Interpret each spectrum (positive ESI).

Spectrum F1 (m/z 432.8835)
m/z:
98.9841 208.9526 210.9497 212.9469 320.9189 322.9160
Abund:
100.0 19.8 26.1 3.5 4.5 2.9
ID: Reads as inorganic or metal-containing ion. Observed at 1.3 min.

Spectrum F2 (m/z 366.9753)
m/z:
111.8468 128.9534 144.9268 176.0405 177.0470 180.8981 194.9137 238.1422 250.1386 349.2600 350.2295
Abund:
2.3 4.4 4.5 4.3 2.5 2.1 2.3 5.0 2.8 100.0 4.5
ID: Likely salt cluster ion: C8H12O8Na4K+. A better scan would help confirm this. Observed at 3.4 min.

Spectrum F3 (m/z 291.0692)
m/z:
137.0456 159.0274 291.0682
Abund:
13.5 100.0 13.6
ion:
[C5H5N4O+ loss of C5H7NaO4] [C5H4N4NaO+ loss of C5H8O4] [C10H12N4NaO5+ (precursor)]
ID: C10H12N4NaO5+; most likely C10H12N4O5 as [M+Na]+. No structure assigned. Observed at 3.9 min.
Structure candidates for C10H12N4O5 [M+Na]+, most likely first: Inosine, O=c1nc[nH]c2c1ncn2C1OC(CO)C(O)C1O, p=0.41 | O=c1ncn(C2OC(CO)C(O)C2O)c2nc[nH]c12, p=0.07 | O=c1nc2nc[nH]c2cn1C1OC(CO)C(O)C1O, p=0.04 | something else, p=0.48

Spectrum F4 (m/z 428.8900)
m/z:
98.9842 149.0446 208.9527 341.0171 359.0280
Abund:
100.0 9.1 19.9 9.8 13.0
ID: Composition C9H16Cl6O4P+; not identified further. Observed at 2.6 min.

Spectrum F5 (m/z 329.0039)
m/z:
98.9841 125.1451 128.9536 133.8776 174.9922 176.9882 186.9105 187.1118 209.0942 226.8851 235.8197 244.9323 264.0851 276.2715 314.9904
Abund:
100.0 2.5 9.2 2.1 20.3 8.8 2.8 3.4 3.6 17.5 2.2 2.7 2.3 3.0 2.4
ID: Reads as inorganic or metal-containing ion. Observed at 2.2 min.

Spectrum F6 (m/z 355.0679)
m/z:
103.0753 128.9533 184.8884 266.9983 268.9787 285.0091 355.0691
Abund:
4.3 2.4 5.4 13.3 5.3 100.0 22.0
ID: Reads as siloxane background ion. Observed at 1.5 min.

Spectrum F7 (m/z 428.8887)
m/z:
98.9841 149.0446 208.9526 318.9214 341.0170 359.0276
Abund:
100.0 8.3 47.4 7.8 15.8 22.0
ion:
- - [C3H8Cl2O4P+] - - -
ID: Likely Tris(1,3-dichloro-2-propyl) phosphate, O=P(OC(CCl)CCl)(OC(CCl)CCl)OC(CCl)CCl or a close isomer (C9H15Cl6O4P, [M+H]+). Likely class: Organic phosphoric acids and derivatives. Observed at 1.6 min.
Structure candidates for C9H15Cl6O4P [M+H]+, most likely first: Tris(1,3-dichloro-2-propyl) phosphate, O=P(OC(CCl)CCl)(OC(CCl)CCl)OC(CCl)CCl, p=0.40 | something else, p=0.60

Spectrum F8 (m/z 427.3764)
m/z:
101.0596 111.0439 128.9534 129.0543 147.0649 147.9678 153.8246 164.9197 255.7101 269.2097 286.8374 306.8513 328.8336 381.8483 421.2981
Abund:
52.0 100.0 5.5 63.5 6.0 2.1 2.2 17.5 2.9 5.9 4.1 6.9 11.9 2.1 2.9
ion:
[C5H9O2+] [C6H7O2+] - [C6H9O3+] [C6H11O4+] - - - - [C16H29O3+ loss of C10H22O] - - - - -
ID: C26H51O4+; most likely C26H50O4 as [M+H]+. No structure assigned. Likely class: Fatty Acyls. Observed at 1.3 min.
Structure candidates for C26H50O4 [M+H]+, most likely first: bis(8-methylnonyl) hexanedioate, CC(C)CCCCCCCOC(=O)CCCCC(=O)OCCCCCCCC(C)C, p=0.21 | didecyl hexanedioate, CCCCCCCCCCOC(=O)CCCCC(=O)OCCCCCCCCCC, p=0.08 | bis(5-methyl-2-propan-2-ylhexyl) hexanedioate, CC(C)CCC(COC(=O)CCCCC(=O)OCC(CCC(C)C)C(C)C)C(C)C, p=0.03 | something else, p=0.68

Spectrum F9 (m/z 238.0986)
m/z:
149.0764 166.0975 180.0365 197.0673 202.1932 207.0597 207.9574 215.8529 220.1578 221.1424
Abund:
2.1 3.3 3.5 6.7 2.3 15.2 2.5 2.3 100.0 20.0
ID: Composition C13H17ClNO+; not identified further. A better scan would help confirm this. Much of the strong signal is not assigned to this ion. Observed at 1.9 min.

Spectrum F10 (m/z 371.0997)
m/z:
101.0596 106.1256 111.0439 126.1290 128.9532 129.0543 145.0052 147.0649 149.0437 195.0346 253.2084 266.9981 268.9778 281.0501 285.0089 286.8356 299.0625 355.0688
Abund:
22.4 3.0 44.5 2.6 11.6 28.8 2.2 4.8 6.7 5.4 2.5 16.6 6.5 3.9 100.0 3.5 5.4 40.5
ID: Reads as siloxane background ion. A better scan would help confirm this. Observed at 1.2 min.

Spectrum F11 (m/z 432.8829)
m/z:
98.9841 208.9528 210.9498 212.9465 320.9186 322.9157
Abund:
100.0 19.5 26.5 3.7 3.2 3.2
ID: Reads as inorganic or metal-containing ion. Observed at 2.3 min.

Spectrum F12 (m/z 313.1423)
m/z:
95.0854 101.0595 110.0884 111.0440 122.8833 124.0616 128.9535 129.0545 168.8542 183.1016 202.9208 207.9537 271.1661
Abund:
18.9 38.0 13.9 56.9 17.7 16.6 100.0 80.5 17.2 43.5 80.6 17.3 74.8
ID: Best ion formula, uncertain: C19H21O4+. A better scan would help confirm this. Observed at 1.8 min.

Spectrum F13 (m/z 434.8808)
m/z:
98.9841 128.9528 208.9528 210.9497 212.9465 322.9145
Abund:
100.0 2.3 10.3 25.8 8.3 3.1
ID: Reads as inorganic or metal-containing ion. Observed at 1.8 min.

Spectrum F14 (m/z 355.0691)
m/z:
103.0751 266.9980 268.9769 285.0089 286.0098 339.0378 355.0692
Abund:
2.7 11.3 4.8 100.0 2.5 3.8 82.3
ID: Reads as siloxane background ion. Observed at 2.6 min.

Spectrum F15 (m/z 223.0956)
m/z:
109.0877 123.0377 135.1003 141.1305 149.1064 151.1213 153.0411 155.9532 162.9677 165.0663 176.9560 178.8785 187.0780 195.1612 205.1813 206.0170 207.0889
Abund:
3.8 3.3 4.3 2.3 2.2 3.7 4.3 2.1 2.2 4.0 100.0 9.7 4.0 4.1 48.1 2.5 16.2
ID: Best ion formula, uncertain: C12H15O4+. This ion alone may not settle the call. Much of the strong signal is not assigned to this ion. Observed at 2.2 min.

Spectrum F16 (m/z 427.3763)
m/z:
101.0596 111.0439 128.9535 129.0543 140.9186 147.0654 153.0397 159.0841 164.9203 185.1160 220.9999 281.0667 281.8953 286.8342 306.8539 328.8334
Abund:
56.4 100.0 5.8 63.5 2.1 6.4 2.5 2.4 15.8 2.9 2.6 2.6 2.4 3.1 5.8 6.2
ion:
[C5H9O2+] [C6H7O2+] - [C6H9O3+] - [C6H11O4+] - - - - - - - - - -
ID: C26H51O4+; most likely C26H50O4 as [M+H]+. No structure assigned. Observed at 2.4 min.
Structure candidates for C26H50O4 [M+H]+, most likely first: bis(8-methylnonyl) hexanedioate, CC(C)CCCCCCCOC(=O)CCCCC(=O)OCCCCCCCC(C)C, p=0.21 | didecyl hexanedioate, CCCCCCCCCCOC(=O)CCCCC(=O)OCCCCCCCCCC, p=0.08 | bis(5-methyl-2-propan-2-ylhexyl) hexanedioate, CC(C)CCC(COC(=O)CCCCC(=O)OCC(CCC(C)C)C(C)C)C(C)C, p=0.03 | something else, p=0.68

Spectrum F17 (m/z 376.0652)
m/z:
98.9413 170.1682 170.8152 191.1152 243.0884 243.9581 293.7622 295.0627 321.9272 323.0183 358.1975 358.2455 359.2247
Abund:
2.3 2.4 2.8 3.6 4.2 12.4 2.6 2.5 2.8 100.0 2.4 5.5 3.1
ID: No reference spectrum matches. Ranked ion formulas (unconfirmed): C17H14NO9+ (37% of fragment height); C18H18NO4S2+ (43% of fragment height). Observed at 3.8 min.

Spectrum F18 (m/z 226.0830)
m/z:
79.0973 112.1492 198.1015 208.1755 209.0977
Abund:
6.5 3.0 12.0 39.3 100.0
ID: Best ion formula, uncertain: C7H17NO5P+. Much of the strong signal is not assigned to this ion. Observed at 3.2 min.

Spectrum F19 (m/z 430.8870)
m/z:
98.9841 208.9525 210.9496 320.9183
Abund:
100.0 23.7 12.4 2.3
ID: Reads as inorganic or metal-containing ion. Observed at 3.6 min.

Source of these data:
Species: Mus musculus
Acquired on: LTQ Orbitrap Velos
Preparation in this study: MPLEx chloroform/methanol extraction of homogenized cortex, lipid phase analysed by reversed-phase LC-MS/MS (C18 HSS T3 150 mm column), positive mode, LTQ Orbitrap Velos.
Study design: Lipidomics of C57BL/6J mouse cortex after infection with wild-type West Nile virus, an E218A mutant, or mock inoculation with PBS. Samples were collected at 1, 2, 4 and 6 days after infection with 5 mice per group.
Strain: C57BL/6J
Treatment: mock (PBS)
Time: 6 days
Material: brain cortex
Method: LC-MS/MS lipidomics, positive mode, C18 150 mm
Extract: MPLEx chloroform/methanol, lipid phase
Dataset: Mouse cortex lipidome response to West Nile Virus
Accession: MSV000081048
